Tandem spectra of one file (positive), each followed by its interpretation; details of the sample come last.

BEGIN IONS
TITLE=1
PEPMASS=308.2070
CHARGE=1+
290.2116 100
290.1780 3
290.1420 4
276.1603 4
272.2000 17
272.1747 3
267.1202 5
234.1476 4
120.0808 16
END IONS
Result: Ion formula probably C14H30NO6+. The call may need more than this one scan. Some main peaks are unassigned, so the spectrum may be mixed. Observed at 341 s.

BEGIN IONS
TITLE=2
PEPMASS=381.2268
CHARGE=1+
381.2235 12 C21H33O6+ precursor
367.2131 4 C20H31O6+ loss of CH2
349.2013 45 C20H29O5+ loss of CH4O
313.1752 23
189.1126 4
179.1068 100 C11H15O2+
161.0962 17 C11H13O+
135.1169 9 C10H15+
133.1013 12 C10H13+
125.0964 7 C8H13O+
109.1013 4
107.0856 9 C8H11+
97.1012 4 C7H13+
93.0702 5 C7H9+
END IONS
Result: Ion formula probably C21H33O6+. Confidence 0.65. Observed at 581 s.

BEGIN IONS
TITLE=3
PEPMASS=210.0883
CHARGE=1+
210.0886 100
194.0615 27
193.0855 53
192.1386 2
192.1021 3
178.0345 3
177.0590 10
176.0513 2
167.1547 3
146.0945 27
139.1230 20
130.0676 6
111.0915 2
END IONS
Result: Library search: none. No formula scored well. Observed at 331 s.

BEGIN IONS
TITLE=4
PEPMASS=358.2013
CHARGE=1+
323.2218 18
317.2088 9
309.2059 8
291.2315 7
291.1959 33 C18H27O3+ loss of C3HNO
277.1798 15 C17H25O3+ loss of C4H3NO
259.1691 5 C17H23O2+ loss of C4H5NO2
249.1851 5 C16H25O2+
205.0865 5 C12H13O3+
193.1224 9 C12H17O2+
149.0235 75 C8H5O3+
137.0959 8 C9H13O+
135.1169 7 C10H15+
133.1011 6 C10H13+
125.0962 5 C8H13O+
121.1011 5
109.1014 11 C8H13+
97.1013 6 C7H13+
95.0855 13 C7H11+
93.0704 6 C7H9+
91.0543 100 C7H7+
81.0701 9 C6H9+
END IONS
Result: [M+NH4]+ of C21H24O4; a weak lead is 1-O-butyl 2-O-(1-phenylpropyl) benzene-1,2-dicarboxylate, CCCCOC(=O)c1ccccc1C(=O)OC(CC)c1ccccc1 or something close to it. Confidence 0.51. Observed at 610 s.
Candidates for C21H24O4 [M+NH4]+, with the chance of each: 1-O-butyl 2-O-(1-phenylpropyl) benzene-1,2-dicarboxylate, CCCCOC(=O)c1ccccc1C(=O)OC(CC)c1ccccc1: 0.19; 1-O-butyl 2-O-(3-phenylpropyl) benzene-1,2-dicarboxylate, CCCCOC(=O)c1ccccc1C(=O)OCCCc1ccccc1: 0.04; other: 0.77

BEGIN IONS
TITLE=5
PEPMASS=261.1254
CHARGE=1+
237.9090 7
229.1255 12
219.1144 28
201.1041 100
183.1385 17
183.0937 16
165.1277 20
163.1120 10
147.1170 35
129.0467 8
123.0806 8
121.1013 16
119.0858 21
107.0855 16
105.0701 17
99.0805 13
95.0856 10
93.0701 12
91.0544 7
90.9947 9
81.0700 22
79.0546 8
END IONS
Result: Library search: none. Candidate ion formulas, none certain: C12H22O4P+ 0.32; C14H22KO2+ 0.08. Neutral losses: C2H2O to 219.1144, C2H4O2 to 201.1041. Small ions: 165.1277 C11H17O+, 163.1120 C11H15O+, 147.1170 C11H15+, 123.0806 C8H11O+, 119.0858 C9H11+, 107.0855 C8H11+, 105.0701 C8H9+, 99.0805 C6H11O+, 95.0856 C7H11+, 93.0701 C7H9+, 91.0544 C7H7+, 81.0700 C6H9+, 79.0546 C6H7+. Observed at 458 s.

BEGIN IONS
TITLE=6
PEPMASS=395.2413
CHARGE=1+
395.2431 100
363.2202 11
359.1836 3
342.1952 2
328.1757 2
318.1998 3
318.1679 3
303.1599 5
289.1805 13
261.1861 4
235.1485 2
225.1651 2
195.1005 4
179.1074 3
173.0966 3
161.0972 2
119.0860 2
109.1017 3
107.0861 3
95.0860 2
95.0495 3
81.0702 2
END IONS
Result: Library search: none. No formula scored well. Small ions: 119.0860 C9H11+, 109.1017 C8H13+, 107.0861 C8H11+, 95.0860 C7H11+, 95.0495 C6H7O+, 81.0702 C6H9+. Observed at 513 s.

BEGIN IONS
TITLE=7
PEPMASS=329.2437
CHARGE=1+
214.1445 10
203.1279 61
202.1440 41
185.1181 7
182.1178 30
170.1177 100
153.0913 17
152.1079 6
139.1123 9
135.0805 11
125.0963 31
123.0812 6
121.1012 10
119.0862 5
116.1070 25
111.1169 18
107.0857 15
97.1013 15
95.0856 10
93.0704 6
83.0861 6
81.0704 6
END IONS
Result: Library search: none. Candidate ion formulas, none certain: C17H33N2O4+ 0.81. Top candidate: [M+H]+ of C17H32N2O4. Assuming C17H33N2O4+: peaks explained: 214.1445 C11H20NO3+, 203.1279 C10H19O4+, 202.1440 C10H20NO3+, 185.1181 C10H17O3+, 182.1178 C10H16NO2+, 170.1177 C9H16NO2+, 153.0913 C9H13O2+, 152.1079 C9H14NO+, 139.1123 C9H15O+, 135.0805 C9H11O+, 125.0963 C8H13O+, 123.0812 C8H11O+, 119.0862 C9H11+, 116.1070 C6H14NO+, 111.1169 C8H15+, 107.0857 C8H11+, 97.1013 C7H13+, 95.0856 C7H11+, 93.0704 C7H9+, 83.0861 C6H11+, 81.0704 C6H9+. Observed at 476 s.

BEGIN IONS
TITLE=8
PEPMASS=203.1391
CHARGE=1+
203.1395 28 C9H19N2O3+ precursor
144.1025 4
143.1185 4
140.1071 6 C8H14NO+ loss of CH5NO2
126.0915 100 C7H12NO+ loss of C2H7NO2
125.0961 6 C8H13O+ loss of CH6N2O2
97.1014 5 C7H13+
86.0966 20 C5H12N+
84.0810 53 C5H10N+
END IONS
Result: C9H19N2O3+; most likely C9H18N2O3 as [M+H]+. No structure assigned. Confidence 0.75. Observed at 61 s.

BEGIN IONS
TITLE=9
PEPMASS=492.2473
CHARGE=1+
492.2473 100 C26H35N3NaO5+ precursor
340.1394 12 C17H21N2NaO4+•
339.1322 53 C17H20N2NaO4+
318.2024 2 C14H28N3O5+
318.1712 3 C18H24NO4+
150.1277 2
END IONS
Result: Ion formula probably C26H35N3NaO5+. Confidence 0.56. Observed at 432 s.

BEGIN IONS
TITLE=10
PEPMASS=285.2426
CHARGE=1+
267.1970 33
249.1852 55
235.2061 58 C16H27O+ loss of CH6O2
221.1904 100 C15H25O+ loss of C2H8O2
217.1954 76 C16H25+ loss of CH8O3
203.1792 28 C15H23+ loss of C2H10O3
161.1325 23
151.1118 32 C10H15O+
147.1169 30 C11H15+
135.1171 28 C10H15+
133.1013 52 C10H13+
121.1014 33
119.0858 27 C9H11+
113.0962 66 C7H13O+
109.1015 35 C8H13+
107.0854 23 C8H11+
97.1014 37 C7H13+
95.0857 57 C7H11+
93.0701 39 C7H9+
85.1014 55 C6H13+
83.0857 31 C6H11+
81.0702 47 C6H9+
END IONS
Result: Ion formula C17H33O3+; adduct and structure open. Confidence 1.00. Observed at 537 s.

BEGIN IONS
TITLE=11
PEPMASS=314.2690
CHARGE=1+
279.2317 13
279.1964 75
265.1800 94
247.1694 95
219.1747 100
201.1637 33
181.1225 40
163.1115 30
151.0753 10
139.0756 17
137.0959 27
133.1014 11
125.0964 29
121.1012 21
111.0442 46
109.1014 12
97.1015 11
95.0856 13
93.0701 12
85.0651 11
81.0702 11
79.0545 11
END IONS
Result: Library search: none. No formula scored well. Neutral losses: H2O + NH3 to 279.2317. Small ions: 125.0964 C8H13O+, 111.0442 C6H7O2+, 109.1014 C8H13+, 97.1015 C7H13+, 95.0856 C7H11+, 93.0701 C7H9+, 85.0651 C5H9O+, 81.0702 C6H9+, 79.0545 C6H7+. Observed at 581 s.

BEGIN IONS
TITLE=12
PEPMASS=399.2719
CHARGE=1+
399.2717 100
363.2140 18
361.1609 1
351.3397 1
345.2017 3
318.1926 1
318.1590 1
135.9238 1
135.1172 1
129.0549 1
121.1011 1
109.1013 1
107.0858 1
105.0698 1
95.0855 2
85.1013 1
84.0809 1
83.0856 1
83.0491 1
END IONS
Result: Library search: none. No formula scored well. Small ions: 129.0549 C6H9O3+, 109.1013 C8H13+, 95.0855 C7H11+, 85.1013 C6H13+. Observed at 532 s.

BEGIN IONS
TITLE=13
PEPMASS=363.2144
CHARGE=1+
363.2142 100 C19H32NaO5+ precursor
328.2558 9
249.2216 11 C17H29O+
237.1098 33 C11H18NaO4+
235.1315 8 C12H20NaO3+
231.2115 10 C17H27+
161.1330 5 C12H17+
149.1324 4 C11H17+
147.1172 5 C11H15+
137.0965 4 C9H13O+
135.1170 4 C10H15+
133.1015 6 C10H13+
125.0963 5 C8H13O+
123.1170 4 C9H15+
121.1013 6
109.1013 11 C8H13+
107.0856 4 C8H11+
97.1014 8 C7H13+
95.0857 13 C7H11+
93.0700 5 C7H9+
83.0858 9 C6H11+
81.0700 12 C6H9+
END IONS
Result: Ion formula probably C19H32NaO5+. This ion alone may not settle the call. Confidence 0.86. Observed at 573 s.

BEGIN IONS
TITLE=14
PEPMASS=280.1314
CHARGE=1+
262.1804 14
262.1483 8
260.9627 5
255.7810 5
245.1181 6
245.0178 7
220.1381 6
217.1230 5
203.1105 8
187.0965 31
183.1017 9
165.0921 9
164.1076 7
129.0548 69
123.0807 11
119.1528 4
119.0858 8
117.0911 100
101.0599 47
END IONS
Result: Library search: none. Candidate ion formulas, none certain: C11H23NO5P+ 0.16. Small ions: 164.1076 C10H14NO+, 129.0548 C6H9O3+, 123.0807 C8H11O+, 119.0858 C9H11+, 117.0911 C6H13O2+, 101.0599 C5H9O2+. Observed at 387 s.

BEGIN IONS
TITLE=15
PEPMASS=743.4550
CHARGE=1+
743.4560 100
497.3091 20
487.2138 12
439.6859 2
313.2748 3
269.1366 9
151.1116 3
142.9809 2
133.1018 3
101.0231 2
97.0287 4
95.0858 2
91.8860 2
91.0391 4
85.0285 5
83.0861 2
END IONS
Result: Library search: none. Candidate ion formulas, none certain: C37H68NaO13+ 0.23. Small ions: 151.1116 C10H15O+, 133.1018 C10H13+, 101.0231 C4H5O3+, 97.0287 C5H5O2+, 95.0858 C7H11+, 91.0391 C3H7O3+, 85.0285 C4H5O2+, 83.0861 C6H11+. Observed at 651 s.

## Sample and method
Source given for the study: environmental samples
This injection: method: laboratory 1; material: algae extract; extract: PPL solid-phase extraction
Study: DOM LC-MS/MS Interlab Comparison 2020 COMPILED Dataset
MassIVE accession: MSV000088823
